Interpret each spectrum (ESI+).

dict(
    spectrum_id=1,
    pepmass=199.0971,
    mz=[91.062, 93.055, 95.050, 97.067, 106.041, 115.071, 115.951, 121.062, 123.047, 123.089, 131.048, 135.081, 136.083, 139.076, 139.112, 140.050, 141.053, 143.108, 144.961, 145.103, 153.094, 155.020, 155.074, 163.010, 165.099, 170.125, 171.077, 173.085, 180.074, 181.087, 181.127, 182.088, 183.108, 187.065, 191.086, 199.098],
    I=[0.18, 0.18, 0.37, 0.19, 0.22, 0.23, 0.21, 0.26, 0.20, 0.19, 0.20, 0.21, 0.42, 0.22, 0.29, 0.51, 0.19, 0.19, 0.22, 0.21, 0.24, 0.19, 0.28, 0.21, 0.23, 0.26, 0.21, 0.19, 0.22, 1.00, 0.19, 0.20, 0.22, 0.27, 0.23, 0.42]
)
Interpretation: Best ion formula, uncertain: C10H15O4+. Some main peaks are unassigned, so the spectrum may be mixed. RT 1.4 min.

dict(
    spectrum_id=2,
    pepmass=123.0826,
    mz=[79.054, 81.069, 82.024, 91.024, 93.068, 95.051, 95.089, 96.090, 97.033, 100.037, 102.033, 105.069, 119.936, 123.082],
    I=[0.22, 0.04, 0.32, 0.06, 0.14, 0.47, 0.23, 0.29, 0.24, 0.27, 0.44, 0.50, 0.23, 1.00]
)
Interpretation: Mass differences fit C2H4 to 95.051. Formula: undetermined. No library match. RT 1.8 min.

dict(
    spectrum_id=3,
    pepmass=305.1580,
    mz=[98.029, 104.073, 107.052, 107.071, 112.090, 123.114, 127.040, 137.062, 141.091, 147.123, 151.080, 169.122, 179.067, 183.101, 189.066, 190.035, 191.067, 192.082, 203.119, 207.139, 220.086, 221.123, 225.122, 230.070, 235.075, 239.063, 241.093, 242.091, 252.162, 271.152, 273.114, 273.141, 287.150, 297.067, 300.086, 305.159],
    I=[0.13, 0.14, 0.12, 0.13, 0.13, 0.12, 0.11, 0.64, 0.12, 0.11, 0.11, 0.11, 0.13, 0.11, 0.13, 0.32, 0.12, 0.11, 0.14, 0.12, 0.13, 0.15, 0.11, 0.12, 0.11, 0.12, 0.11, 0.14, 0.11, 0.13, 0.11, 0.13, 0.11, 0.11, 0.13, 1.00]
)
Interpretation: Fragments with one fitting formula: 169.122 C10H17O2+, 147.123 C5H15N4O+, 141.091 C8H13O2+. Formula: undetermined. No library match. RT 1.8 min.

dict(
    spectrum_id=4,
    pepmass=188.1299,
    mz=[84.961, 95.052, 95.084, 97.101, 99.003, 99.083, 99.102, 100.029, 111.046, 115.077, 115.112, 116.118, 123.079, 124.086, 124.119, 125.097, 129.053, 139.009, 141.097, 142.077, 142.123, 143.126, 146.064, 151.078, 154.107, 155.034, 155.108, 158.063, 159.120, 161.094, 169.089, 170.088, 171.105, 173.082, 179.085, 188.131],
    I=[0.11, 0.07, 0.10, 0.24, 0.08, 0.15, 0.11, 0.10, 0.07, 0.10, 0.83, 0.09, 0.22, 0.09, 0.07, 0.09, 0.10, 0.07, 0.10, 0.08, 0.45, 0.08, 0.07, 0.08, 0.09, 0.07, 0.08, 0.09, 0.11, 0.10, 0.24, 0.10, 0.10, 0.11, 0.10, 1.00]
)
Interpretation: Mass differences fit CH2O2 to 142.123. Fragments with one fitting formula: 115.112 C7H15O+, 97.101 C7H13+. Formula: undetermined. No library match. RT 1.9 min.

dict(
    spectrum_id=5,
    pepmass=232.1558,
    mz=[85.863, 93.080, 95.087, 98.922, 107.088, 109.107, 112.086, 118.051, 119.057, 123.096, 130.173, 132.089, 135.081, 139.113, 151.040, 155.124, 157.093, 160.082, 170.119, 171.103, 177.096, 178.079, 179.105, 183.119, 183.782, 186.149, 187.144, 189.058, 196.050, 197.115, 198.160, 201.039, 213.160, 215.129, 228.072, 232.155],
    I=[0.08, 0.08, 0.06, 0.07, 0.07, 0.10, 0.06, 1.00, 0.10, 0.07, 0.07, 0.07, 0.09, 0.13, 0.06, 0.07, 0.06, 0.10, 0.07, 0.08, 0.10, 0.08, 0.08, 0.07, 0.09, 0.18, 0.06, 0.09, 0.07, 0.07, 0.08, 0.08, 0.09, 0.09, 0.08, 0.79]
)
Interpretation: Mass differences fit CH2O2 to 186.149. Formula: undetermined. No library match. RT 2.1 min.

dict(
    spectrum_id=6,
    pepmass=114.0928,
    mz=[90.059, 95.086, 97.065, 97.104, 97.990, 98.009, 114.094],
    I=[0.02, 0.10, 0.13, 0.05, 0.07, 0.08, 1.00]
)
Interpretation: Mass differences fit NH3 to 97.065. Fragments with one fitting formula: 97.065 C6H9O+. Formula: undetermined. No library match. RT 2.2 min.

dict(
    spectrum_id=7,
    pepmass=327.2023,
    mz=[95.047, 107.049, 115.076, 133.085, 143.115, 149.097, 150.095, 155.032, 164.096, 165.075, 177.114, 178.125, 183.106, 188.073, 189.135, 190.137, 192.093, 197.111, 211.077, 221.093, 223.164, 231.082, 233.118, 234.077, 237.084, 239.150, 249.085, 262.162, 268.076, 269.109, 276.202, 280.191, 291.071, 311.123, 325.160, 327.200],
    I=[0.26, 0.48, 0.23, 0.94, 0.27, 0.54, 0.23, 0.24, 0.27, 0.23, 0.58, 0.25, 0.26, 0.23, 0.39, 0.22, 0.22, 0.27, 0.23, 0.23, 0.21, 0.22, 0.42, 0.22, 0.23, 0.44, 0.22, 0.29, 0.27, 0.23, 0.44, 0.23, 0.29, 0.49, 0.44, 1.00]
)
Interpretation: Tentatively heptaethylene glycol, OCCOCCOCCOCCOCCOCCOCCO (C14H30O8, [M+H]+). Some main peaks are unassigned, so the spectrum may be mixed. RT 2.2 min.

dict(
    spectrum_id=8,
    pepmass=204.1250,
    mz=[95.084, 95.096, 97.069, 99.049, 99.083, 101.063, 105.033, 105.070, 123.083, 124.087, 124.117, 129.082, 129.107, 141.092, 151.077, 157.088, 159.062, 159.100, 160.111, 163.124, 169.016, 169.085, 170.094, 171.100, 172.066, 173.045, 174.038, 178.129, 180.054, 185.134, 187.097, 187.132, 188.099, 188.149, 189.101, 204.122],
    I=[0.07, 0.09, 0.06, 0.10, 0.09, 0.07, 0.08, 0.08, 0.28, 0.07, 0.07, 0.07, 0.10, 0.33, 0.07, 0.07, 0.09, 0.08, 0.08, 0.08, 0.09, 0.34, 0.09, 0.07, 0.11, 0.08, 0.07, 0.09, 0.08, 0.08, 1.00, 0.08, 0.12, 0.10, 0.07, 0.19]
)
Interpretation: Mass differences fit NH3 to 187.097. Fragments with one fitting formula: 160.111 C11H14N+. Formula: undetermined. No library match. RT 2.4 min.

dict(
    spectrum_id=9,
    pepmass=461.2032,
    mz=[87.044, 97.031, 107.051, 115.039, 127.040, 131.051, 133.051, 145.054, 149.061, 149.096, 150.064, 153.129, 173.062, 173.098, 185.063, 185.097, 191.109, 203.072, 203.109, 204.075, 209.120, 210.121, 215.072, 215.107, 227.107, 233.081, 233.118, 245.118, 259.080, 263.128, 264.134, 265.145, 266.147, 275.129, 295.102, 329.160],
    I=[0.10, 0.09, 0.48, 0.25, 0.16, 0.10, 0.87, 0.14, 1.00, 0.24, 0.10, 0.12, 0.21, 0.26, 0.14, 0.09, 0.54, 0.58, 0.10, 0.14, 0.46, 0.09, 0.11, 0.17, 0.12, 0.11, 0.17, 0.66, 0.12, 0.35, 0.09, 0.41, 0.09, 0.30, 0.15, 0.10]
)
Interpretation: Best ion formula, uncertain: C21H33O11+. This ion alone may not settle the call. Some main peaks are unassigned, so the spectrum may be mixed. RT 2.5 min.

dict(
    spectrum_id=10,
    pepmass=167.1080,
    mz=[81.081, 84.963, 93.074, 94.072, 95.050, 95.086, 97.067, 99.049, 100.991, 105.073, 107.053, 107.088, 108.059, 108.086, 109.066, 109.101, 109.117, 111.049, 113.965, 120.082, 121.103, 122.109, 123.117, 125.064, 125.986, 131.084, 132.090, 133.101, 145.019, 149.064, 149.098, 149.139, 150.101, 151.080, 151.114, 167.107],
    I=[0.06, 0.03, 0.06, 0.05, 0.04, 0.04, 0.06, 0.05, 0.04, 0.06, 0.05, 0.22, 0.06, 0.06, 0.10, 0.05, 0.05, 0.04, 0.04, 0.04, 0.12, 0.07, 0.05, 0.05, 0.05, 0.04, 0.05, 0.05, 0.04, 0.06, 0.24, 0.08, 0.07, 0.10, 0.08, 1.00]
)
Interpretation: Mass differences fit CO2 to 123.117. Fragments with one fitting formula: 133.101 C10H13+, 123.117 C9H15+, 109.101 C8H13+, 95.086 C7H11+. Formula: undetermined. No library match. RT 2.6 min.

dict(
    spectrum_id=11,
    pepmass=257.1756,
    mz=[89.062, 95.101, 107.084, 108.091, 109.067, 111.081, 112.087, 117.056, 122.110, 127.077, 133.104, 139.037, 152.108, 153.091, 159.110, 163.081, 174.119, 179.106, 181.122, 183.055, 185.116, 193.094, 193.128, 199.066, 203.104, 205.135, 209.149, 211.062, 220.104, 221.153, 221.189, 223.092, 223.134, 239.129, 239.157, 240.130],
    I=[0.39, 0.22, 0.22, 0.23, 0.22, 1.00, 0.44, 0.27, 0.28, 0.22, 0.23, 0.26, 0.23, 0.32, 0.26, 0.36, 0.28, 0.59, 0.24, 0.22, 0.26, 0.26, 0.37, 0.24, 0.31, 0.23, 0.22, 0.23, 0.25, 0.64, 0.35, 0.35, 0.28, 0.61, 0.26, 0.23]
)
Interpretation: Mass differences fit 2 H2O to 221.153. Fragments with one fitting formula: 153.091 C9H13O2+. Formula: undetermined. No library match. RT 2.6 min.

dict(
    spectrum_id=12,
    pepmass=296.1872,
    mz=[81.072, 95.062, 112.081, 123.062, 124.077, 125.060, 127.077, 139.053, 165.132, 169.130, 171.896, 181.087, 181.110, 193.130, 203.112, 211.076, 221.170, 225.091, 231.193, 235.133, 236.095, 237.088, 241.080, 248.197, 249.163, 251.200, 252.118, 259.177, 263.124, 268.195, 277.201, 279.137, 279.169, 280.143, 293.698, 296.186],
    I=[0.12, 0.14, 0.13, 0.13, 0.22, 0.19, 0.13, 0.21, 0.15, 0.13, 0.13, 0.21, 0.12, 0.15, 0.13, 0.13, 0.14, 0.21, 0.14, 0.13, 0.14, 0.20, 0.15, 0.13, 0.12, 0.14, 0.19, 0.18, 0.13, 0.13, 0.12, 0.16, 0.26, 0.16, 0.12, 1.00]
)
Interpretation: Best ion formula, uncertain: C16H26NO4+. This scan alone may not settle the call. Some main peaks are unassigned, so the spectrum may be mixed. RT 2.7 min.

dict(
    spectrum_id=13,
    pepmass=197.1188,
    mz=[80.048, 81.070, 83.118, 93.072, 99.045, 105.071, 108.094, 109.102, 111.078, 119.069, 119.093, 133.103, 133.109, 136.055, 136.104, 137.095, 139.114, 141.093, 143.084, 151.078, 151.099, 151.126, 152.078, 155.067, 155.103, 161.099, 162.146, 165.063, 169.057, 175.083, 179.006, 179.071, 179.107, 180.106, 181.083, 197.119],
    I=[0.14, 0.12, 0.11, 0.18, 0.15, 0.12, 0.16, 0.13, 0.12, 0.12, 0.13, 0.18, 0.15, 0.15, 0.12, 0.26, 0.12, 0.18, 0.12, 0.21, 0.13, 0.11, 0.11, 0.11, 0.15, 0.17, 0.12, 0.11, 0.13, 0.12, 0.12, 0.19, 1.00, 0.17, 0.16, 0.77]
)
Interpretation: Mass differences fit H2O to 179.107, CH2O2 + H2O to 133.103. Fragments with one fitting formula: 109.102 C8H13+, 81.070 C6H9+. Formula: undetermined. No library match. RT 2.8 min.

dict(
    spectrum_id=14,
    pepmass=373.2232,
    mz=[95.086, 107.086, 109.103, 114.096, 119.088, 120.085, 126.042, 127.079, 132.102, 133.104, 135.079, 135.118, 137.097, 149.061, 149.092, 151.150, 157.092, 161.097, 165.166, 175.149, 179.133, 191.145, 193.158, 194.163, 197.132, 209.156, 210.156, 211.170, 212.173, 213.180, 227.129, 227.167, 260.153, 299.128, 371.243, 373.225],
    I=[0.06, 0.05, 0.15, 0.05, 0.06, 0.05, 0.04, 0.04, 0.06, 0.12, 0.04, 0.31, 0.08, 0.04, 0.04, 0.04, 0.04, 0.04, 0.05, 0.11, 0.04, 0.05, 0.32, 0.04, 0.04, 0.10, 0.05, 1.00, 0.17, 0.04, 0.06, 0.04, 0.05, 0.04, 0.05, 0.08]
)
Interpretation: Best ion formula, uncertain: C19H33O7+. This scan alone may not settle the call. RT 3.0 min.

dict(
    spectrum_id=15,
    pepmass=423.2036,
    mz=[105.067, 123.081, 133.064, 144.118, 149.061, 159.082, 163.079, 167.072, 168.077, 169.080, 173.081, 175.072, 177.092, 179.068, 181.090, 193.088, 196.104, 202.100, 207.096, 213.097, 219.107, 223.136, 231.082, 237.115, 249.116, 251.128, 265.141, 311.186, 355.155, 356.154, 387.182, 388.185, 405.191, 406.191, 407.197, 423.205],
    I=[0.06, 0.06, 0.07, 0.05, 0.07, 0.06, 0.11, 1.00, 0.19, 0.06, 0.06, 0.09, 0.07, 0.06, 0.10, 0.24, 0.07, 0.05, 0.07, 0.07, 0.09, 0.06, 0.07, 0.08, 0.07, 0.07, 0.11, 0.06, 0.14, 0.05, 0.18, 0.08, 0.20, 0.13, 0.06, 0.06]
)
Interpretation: Mass differences fit H2O to 405.191, 2 H2O to 387.182. Fragments with one fitting formula: 123.081 C8H11O+. Formula: undetermined. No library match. RT 3.0 min.

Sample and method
Organism: Homo sapiens
Acquired on: maXis
Preparation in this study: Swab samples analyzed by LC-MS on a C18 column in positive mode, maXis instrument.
Method: C18 column, positive mode, maXis
Material: skin swab, nose
Project: Surferbiome London
Tags: surferbiome, american gut
